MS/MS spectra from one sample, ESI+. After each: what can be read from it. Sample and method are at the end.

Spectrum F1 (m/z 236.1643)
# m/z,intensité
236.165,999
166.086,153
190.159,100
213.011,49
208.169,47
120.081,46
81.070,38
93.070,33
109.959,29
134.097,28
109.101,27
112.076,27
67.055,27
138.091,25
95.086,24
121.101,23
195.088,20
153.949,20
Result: C14H22NO2+; most likely C14H21NO2 as [M+H]+. No structure assigned. (p = 0.82). Retention time: 4.7 min.
Peaks: 67.055 C5H7+ loss of C9H15NO2; 81.070 C6H9+ loss of C8H13NO2; 93.070 C7H9+ loss of C7H13NO2; 95.086 C7H11+ loss of C7H11NO2; 109.101 C8H13+ loss of C6H9NO2; 112.076 C6H10NO+ loss of C8H12O; 120.081 C8H10N+ loss of C6H12O2; 121.101 C9H13+ loss of C5H9NO2; 134.097 C9H12N+ loss of C5H10O2; 138.091 C8H12NO+ loss of C6H10O; 166.086 C9H12NO2+ loss of C5H10; 190.159 C13H20N+ loss of CH2O2; 208.169 C13H22NO+ loss of CO; 236.165 C14H22NO2+ precursor

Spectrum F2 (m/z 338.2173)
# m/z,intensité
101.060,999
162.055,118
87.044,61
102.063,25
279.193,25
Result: Ion formula probably C15H32NO7+. (p = 0.63). Retention time: 4.7 min.
Candidates for C15H28O7 [M+NH4]+, with the chance of each: 2-[2-[2-(2-acetyloxypropoxy)propoxy]propoxy]ethyl acetate, CC(=O)OCCOCC(C)OCC(C)OCC(C)OC(C)=O (0.15); something else (0.85)
Peaks: 87.044 C4H7O2+; 101.060 C5H9O2+; 162.055 C9H8NO2+ loss of C6H24O5

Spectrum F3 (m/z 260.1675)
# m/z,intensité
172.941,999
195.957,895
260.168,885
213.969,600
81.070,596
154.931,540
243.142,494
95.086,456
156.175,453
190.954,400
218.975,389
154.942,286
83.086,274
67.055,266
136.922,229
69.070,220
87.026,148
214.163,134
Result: Losses from the precursor: NH3 to 243.142, CH2O2 to 214.163. Low-mass fragments fit 156.175 C10H22N+, 95.086 C7H11+, 83.086 C6H11+, 81.070 C6H9+, 69.070 C5H9+, 67.055 C5H7+. Retention time: 4.8 min.

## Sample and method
Sample origin: Mus musculus
MS platform: Q Exactive
Strain: C57BL/6N
Treatment: sleep deprivation
Method: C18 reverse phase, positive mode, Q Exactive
Material: serum
Extract: methanol-water (4:1)
Study: ONR Primary - plasma
